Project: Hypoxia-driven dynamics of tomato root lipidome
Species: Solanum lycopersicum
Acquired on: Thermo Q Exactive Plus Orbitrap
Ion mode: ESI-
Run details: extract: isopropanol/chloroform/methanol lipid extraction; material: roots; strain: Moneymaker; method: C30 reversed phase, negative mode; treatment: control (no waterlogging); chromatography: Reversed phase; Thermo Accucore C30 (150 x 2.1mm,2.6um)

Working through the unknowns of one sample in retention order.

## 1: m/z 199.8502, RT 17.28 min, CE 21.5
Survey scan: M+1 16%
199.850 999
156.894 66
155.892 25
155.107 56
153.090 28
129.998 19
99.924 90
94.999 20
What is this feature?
Likely inorganic or metal-containing ion. Confidence 0.80.

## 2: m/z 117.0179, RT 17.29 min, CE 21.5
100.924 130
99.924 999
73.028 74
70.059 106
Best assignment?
Likely inorganic or metal-containing ion. Confidence 0.80. The spectrum may be mixed.

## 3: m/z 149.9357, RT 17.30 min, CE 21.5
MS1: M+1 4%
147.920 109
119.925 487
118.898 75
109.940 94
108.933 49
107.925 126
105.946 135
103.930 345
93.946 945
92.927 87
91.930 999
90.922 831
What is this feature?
Likely inorganic or metal-containing ion. Confidence 0.80.

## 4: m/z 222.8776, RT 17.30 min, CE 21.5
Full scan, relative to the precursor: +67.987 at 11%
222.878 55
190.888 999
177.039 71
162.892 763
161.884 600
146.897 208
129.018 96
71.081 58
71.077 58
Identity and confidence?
Likely inorganic or metal-containing ion. Confidence 0.80.

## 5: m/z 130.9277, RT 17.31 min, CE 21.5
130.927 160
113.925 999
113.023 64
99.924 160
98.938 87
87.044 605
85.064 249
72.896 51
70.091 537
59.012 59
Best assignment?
Likely inorganic or metal-containing ion. Confidence 0.80. The spectrum may be mixed.

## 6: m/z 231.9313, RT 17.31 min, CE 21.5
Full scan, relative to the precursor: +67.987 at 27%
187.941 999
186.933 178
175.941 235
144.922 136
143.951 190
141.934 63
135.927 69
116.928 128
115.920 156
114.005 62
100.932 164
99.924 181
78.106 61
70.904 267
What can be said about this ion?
Likely inorganic or metal-containing ion. Confidence 0.80.

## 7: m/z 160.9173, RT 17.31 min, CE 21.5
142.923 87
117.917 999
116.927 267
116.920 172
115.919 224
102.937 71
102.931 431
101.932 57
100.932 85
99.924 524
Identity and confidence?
Likely inorganic or metal-containing ion. Confidence 0.80. The spectrum may be mixed.

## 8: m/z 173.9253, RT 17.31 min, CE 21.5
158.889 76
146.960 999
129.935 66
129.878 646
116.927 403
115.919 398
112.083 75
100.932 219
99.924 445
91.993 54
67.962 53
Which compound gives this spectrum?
Likely inorganic or metal-containing ion. Confidence 0.80.

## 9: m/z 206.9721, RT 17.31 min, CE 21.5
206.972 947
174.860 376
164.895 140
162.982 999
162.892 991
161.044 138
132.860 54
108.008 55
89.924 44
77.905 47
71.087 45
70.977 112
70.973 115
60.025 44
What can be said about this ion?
Likely inorganic or metal-containing ion. Confidence 0.80. The spectrum may be mixed.

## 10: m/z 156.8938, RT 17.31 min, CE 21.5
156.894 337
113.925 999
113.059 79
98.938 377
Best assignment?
Likely inorganic or metal-containing ion. Confidence 0.80. The spectrum may be mixed.

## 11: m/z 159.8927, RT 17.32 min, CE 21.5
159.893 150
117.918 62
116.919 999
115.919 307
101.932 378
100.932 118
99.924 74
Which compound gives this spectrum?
Likely inorganic or metal-containing ion. Confidence 0.80. The spectrum may be mixed.

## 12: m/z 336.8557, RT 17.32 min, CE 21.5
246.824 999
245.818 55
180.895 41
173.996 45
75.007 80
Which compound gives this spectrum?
Likely inorganic or metal-containing ion. Confidence 0.80.

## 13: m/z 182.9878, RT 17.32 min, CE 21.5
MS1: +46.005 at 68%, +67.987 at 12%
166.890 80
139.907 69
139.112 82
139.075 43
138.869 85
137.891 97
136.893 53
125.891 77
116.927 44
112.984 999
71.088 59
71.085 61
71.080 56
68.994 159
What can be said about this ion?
Likely inorganic or metal-containing ion. Confidence 0.80.

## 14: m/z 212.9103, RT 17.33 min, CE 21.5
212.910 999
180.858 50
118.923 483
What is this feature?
Likely inorganic or metal-containing ion. Confidence 0.80.

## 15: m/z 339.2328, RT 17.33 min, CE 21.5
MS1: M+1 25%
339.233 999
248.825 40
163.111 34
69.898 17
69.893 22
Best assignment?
Composition C23H31O2-; not identified further. A better scan would help confirm this.

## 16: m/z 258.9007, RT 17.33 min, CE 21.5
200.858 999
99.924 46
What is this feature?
Likely inorganic or metal-containing ion. A better scan would help confirm this. Confidence 0.78.
